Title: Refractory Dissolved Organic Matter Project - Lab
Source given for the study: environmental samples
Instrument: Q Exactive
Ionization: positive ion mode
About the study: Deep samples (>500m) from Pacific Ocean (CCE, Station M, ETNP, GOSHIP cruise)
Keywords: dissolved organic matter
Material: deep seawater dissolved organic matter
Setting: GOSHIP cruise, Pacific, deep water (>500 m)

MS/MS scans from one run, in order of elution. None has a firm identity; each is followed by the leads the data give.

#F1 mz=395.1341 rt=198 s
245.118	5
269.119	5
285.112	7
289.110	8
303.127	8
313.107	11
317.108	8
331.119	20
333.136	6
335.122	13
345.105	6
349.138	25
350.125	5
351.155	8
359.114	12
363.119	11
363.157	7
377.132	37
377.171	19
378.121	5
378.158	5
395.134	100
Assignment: Tentative composition C19H23O9+. This scan alone may not settle the call.

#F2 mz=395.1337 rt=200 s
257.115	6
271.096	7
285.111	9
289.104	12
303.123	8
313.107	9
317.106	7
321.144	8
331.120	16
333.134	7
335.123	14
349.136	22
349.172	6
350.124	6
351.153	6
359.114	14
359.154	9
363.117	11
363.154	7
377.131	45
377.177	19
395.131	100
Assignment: Tentative composition C19H23O9+. This scan alone may not settle the call.

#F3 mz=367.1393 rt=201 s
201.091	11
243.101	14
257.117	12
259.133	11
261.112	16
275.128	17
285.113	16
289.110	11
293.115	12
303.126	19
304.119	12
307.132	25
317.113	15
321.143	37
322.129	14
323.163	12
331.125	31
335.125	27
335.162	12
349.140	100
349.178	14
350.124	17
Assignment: Tentative composition C18H23O8+. This scan alone may not settle the call.

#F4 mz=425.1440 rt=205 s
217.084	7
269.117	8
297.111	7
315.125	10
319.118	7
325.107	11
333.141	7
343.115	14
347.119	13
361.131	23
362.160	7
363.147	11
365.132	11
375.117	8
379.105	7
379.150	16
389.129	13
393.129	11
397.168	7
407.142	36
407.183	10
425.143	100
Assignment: Not annotated.

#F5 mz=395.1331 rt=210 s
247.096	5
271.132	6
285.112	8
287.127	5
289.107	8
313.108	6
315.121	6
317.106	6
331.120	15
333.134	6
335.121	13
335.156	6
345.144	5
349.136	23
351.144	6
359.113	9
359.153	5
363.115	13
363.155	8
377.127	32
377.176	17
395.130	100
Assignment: Tentative composition C19H23O9+. This scan alone may not settle the call.

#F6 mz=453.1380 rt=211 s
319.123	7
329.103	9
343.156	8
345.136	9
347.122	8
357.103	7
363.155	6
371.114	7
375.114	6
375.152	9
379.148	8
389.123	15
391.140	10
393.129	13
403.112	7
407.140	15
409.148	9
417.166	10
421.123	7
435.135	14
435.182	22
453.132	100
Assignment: Mass differences fit CO2 to 409.148, CH2O2 + H2O to 389.123.

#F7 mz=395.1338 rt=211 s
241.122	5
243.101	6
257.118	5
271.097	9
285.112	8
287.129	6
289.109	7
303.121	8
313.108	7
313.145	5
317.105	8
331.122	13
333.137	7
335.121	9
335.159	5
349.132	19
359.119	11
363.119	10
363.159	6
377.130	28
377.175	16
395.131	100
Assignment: C19H23O9+; most likely C19H22O9 as [M+H]+. No structure assigned.

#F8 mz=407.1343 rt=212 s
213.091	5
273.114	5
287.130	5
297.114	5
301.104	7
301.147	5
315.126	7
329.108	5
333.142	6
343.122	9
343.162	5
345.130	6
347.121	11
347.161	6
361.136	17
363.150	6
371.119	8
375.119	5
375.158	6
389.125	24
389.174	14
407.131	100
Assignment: Tentative composition C20H23O9+. This scan alone may not settle the call.

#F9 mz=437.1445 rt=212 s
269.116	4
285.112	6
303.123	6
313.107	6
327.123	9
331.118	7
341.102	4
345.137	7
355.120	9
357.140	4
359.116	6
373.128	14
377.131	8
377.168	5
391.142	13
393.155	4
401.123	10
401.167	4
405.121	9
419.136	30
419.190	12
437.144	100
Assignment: Tentative composition C21H25O10+.

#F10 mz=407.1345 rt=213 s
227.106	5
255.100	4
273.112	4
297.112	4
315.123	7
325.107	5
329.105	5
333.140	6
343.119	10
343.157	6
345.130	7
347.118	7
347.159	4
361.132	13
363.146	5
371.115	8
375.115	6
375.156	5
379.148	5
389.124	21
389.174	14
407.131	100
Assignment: Tentative composition C20H23O9+. This scan alone may not settle the call.

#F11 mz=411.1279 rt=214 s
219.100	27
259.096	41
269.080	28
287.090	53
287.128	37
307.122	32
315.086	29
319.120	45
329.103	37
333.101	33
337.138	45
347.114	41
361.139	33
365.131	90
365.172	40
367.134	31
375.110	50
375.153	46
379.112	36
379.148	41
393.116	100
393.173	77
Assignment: Tentative composition C19H23O10+.

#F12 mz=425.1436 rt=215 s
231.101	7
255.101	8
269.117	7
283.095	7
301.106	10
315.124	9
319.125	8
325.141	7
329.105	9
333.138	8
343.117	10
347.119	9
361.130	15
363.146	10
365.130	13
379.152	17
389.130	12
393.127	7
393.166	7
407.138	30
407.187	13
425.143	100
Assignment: Tentative composition C20H25O10+. This ion alone may not settle the call.

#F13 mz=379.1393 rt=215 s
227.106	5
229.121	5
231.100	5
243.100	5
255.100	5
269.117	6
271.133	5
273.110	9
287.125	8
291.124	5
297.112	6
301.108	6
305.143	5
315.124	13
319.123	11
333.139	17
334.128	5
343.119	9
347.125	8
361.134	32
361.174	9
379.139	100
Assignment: Tentative composition C19H23O8+.

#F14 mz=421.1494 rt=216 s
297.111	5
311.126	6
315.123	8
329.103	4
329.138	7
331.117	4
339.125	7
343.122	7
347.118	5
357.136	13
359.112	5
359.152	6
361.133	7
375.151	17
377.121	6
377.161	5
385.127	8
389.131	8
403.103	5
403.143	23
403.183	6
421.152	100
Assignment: Mass differences fit 2 H2O to 385.127.

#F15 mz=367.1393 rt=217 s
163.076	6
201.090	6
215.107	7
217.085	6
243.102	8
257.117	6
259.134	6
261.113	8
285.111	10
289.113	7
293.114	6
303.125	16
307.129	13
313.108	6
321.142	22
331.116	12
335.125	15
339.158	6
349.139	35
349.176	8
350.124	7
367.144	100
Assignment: Mass differences fit 3 H2O to 313.108.

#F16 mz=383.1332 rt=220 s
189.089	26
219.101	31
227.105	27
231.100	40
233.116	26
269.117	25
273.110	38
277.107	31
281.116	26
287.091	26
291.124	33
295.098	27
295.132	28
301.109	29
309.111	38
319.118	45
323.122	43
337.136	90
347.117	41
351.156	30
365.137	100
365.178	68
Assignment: Tentative composition C18H23O9+. This ion alone may not settle the call.

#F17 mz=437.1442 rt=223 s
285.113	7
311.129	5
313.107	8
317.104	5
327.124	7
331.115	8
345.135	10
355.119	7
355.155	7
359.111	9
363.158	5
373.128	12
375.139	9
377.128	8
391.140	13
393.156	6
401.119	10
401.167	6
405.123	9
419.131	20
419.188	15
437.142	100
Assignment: Tentative composition C21H25O10+. This scan alone may not settle the call.

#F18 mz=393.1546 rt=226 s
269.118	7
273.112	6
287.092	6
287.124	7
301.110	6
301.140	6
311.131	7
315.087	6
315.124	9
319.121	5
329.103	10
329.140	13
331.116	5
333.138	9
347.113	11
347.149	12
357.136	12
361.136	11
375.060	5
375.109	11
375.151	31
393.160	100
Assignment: Mass differences fit CH2O2 to 347.149.

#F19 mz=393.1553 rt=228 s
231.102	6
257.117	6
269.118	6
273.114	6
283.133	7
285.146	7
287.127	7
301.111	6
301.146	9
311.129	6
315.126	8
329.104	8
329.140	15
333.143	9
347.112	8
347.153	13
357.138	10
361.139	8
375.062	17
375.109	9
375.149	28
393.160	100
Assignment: Mass differences fit C2H6O to 347.112, C6H10O5 to 231.102.

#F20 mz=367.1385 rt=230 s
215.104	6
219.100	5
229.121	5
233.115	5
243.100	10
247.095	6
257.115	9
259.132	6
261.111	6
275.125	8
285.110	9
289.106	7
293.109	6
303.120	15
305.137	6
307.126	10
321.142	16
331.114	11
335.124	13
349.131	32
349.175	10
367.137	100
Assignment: C18H23O8+; most likely C18H22O8 as [M+H]+. No structure assigned.

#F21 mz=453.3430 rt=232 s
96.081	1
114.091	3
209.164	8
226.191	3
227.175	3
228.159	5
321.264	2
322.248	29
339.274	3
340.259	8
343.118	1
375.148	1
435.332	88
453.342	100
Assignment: Tentatively O=C1CCCCCNC(=O)CCCCCNC(=O)CCCCCNC(=O)CCCCCN1 (C24H44N4O4, [M+H]+). Likely class: Lactams. Estimated probability 0.64.
Ranked candidates for C24H44N4O4 [M+H]+: O=C1CCCCCNC(=O)CCCCCNC(=O)CCCCCNC(=O)CCCCCN1 0.64; not listed 0.36
Peak formulas, by exact mass: m/z 209.164 C12H21N2O+; m/z 228.159 C12H22NO3+; m/z 322.248 C18H32N3O2+; m/z 340.259 C18H34N3O3+; m/z 435.332 C24H43N4O3+ (H2O lost); m/z 453.342 C24H45N4O4+ precursor

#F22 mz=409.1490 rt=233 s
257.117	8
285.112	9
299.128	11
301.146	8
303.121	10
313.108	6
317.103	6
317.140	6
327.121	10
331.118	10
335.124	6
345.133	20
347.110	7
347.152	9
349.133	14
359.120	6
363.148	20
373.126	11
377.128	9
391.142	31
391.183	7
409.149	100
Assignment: C20H25O9+; most likely C20H24O9 as [M+H]+. No structure assigned. This scan alone may not settle the call. Estimated probability 0.83.
Peak formulas, by exact mass: m/z 257.117 C16H17O3+; m/z 285.112 C17H17O4+; m/z 299.128 C18H19O4+; m/z 303.121 C17H19O5+; m/z 327.121 C19H19O5+ (CH6O4 lost); m/z 331.118 C18H19O6+ (C2H6O3 lost); m/z 345.133 C19H21O6+ (CH2O2 + H2O lost); m/z 347.110 C18H19O7+ (C2H6O2 lost); m/z 373.126 C20H21O7+ (2 H2O lost); m/z 409.149 C20H25O9+ precursor
